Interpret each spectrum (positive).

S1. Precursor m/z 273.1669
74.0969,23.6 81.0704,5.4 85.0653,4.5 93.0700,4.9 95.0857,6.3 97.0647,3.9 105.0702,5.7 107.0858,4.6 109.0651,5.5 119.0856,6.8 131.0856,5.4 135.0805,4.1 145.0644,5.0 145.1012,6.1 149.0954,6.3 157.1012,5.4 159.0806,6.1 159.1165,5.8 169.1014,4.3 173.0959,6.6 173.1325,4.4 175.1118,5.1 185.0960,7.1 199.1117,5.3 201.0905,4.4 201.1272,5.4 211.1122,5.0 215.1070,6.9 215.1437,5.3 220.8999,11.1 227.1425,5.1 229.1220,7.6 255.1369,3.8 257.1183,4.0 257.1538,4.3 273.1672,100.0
The ion is C12H26NaO5+. Another ion of the same compound would help confirm this. RT 2.6 min.

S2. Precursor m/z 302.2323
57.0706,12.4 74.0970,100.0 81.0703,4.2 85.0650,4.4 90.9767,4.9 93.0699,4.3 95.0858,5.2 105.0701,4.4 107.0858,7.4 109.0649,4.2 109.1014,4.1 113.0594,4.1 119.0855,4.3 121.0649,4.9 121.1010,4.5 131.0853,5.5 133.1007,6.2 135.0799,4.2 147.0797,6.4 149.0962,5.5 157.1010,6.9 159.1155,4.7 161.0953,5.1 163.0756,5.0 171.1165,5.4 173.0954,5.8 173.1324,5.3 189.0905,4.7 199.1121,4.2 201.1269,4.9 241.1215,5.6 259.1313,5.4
Ion formula probably C16H32NO4+. Confidence 0.79. RT 2.6 min.

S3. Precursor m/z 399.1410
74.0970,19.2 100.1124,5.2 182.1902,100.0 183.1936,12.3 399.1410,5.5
Ion formula probably C20H24NaO7+. Another ion of the same compound would help confirm this. Much of the strong signal is not assigned to this ion. RT 2.6 min.

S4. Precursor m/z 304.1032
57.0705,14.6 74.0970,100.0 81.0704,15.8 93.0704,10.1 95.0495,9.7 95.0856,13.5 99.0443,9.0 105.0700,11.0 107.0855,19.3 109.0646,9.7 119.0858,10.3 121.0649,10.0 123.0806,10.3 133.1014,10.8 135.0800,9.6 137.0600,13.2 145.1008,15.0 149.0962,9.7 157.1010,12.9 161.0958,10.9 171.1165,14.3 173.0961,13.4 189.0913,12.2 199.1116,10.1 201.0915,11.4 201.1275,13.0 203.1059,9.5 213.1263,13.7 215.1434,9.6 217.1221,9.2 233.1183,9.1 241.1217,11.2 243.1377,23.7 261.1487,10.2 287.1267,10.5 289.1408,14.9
Small ions: 137.0600 C8H9O2+, 109.0646 C7H9O+, 99.0443 C5H7O2+, 95.0856 C7H11+, 95.0495 C6H7O+, 93.0704 C7H9+, 81.0704 C6H9+, 74.0970 C4H12N+. Candidate ion formulas, none certain: C13H22NO3S2+ (53% of fragment height). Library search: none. RT 2.6 min.

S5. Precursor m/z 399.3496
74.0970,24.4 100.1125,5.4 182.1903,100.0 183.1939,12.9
Small ions: 100.1125 C6H14N+, 74.0970 C4H12N+. Formula: undetermined. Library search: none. RT 2.7 min.

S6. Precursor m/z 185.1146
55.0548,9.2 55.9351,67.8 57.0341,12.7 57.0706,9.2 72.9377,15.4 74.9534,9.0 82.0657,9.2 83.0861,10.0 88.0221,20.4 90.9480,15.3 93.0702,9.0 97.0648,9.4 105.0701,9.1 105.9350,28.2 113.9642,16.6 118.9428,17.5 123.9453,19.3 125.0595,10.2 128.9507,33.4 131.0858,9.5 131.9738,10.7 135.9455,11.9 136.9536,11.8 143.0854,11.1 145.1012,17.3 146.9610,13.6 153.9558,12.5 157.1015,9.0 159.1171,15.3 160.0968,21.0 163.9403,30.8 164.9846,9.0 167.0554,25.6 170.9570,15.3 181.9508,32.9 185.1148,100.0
Likely inorganic or metal-containing ion. This scan alone may not settle the call. Confidence 0.78. RT 2.7 min.

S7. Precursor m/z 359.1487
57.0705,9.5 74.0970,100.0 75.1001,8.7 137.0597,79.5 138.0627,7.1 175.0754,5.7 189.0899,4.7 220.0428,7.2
The ion is C20H23O6+. Much of the strong signal is not assigned to this ion. RT 2.7 min.

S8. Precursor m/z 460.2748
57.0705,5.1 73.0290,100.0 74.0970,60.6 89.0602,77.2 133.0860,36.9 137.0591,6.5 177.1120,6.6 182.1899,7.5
The ion is C19H42NO11+. Likely class: Carboxylic acids and derivatives. This scan alone may not settle the call. Confidence 0.95. RT 2.7 min.

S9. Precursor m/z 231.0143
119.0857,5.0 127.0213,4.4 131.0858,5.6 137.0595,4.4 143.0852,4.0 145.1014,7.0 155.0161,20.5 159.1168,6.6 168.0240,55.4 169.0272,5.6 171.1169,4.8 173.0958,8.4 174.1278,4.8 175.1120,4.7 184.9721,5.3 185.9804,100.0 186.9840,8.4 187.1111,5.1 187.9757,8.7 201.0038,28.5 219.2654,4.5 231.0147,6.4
Precursor loses CH2O to 201.0038. Candidate ion formulas, none certain: C9H11O3S2+ (51% of fragment height). If right, neutral C9H10O3S2, [M+H]+. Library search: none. RT 2.7 min.

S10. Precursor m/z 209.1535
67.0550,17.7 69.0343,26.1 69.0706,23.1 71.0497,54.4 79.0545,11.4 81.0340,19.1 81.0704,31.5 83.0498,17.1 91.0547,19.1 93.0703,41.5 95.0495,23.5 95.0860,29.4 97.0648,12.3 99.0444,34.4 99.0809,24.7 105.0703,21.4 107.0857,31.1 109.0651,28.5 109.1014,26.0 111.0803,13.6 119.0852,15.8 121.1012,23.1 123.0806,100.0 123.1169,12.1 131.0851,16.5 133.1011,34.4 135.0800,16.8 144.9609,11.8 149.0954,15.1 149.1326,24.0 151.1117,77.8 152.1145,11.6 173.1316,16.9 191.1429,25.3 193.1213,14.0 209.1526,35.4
Precursor loses H2O to 191.1429, C2H4O2 to 149.1326. C13H21O2+; most likely C13H20O2 as [M+H]+. No structure assigned. Confidence 0.78. RT 2.7 min.
Chance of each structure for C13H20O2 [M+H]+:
  CC(=O)C=CC12OC1(C)CCCC2(C)C, p=11%
  3,5,5-trimethyl-4-(3-oxobutyl)cyclohex-2-en-1-one, CC(=O)CCC1C(C)=CC(=O)CC1(C)C, p=9%
  something else, p=80%

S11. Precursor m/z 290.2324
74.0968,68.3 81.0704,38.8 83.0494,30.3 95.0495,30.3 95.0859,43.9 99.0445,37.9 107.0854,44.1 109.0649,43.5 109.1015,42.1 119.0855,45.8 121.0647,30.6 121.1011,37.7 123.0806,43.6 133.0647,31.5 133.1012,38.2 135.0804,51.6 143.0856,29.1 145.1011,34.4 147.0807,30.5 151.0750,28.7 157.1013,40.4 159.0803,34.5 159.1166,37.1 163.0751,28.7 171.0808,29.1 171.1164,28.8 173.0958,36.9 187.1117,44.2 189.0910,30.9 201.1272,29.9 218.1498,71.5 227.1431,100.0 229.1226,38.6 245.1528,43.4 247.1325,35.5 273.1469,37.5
Small ions: 83.0494 C5H7O+, 81.0704 C6H9+, 74.0968 C4H12N+. Formula: undetermined. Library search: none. RT 2.7 min.

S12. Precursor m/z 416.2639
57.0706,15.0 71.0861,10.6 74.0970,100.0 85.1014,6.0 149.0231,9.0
Small ions: 149.0231 C8H5O3+, 85.1014 C6H13+, 71.0861 C5H11+. Formula: undetermined. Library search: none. RT 2.7 min.

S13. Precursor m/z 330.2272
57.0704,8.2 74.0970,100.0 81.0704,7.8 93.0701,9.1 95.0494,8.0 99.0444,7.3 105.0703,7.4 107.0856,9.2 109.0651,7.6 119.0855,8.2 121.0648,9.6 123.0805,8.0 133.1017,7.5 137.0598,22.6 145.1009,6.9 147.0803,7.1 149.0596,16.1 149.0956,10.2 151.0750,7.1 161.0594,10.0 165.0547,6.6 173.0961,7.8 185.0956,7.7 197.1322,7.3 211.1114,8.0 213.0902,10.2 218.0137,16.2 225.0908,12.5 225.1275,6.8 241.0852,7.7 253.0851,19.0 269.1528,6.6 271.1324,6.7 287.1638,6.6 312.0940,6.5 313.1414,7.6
Ion formula probably C17H32NO5+. Confidence 0.86. RT 2.8 min.

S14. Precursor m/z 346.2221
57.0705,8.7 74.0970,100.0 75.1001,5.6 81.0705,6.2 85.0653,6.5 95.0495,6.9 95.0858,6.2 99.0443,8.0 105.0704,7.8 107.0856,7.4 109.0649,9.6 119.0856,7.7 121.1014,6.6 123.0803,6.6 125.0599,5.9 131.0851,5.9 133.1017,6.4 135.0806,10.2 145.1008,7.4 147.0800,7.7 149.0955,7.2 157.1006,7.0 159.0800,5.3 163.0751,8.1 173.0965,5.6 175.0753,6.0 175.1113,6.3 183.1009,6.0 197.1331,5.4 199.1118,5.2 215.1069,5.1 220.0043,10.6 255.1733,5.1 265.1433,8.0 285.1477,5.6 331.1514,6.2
Ion formula probably C17H32NO6+. Confidence 0.59. RT 2.8 min.

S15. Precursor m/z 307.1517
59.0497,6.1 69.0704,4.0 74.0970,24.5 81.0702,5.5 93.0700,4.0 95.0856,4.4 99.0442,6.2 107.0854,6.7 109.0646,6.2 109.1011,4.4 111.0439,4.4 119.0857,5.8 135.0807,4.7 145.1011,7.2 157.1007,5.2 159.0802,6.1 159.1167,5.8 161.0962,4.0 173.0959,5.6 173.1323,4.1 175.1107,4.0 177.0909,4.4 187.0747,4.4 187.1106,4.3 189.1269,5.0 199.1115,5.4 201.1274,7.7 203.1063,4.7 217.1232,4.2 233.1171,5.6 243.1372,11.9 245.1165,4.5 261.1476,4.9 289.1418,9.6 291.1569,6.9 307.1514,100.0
Precursor loses H2O to 289.1418, CH2O2 to 261.1476, CH2O2 + H2O to 243.1372, C5H8O4 to 175.1107. Ion formula probably C15H24NaO5+. This scan alone may not settle the call. Confidence 0.83. RT 2.8 min.

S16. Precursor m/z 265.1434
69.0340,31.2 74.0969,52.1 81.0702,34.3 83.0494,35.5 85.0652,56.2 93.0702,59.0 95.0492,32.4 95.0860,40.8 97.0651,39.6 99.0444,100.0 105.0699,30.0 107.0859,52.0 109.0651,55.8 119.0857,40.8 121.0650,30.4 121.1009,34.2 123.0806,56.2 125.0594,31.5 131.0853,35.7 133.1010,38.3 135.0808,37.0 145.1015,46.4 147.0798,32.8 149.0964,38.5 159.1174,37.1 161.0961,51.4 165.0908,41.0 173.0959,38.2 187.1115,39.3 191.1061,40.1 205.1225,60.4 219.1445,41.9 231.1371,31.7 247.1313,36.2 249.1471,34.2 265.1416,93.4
Precursor loses C2H4O2 to 205.1225, C6H10O4 to 119.0857. Small ions: 161.0961 C11H13O+, 123.0806 C8H11O+, 109.0651 C7H9O+, 107.0859 C8H11+, 99.0444 C5H7O2+, 93.0702 C7H9+, 85.0652 C5H9O+, 74.0969 C4H12N+. Formula: undetermined. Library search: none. RT 2.8 min.

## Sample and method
Source given for the study: environmental samples
Instrument: Q Exactive HF
Preparation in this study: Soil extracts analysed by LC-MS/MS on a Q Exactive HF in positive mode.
Setting: forest
Material: forest soil
Method: positive mode LC-MS/MS, Q Exactive HF
Dataset: Tuebingen Forest Soil Meta-Metabolome
Tags: Soil, Meta-Metabolome
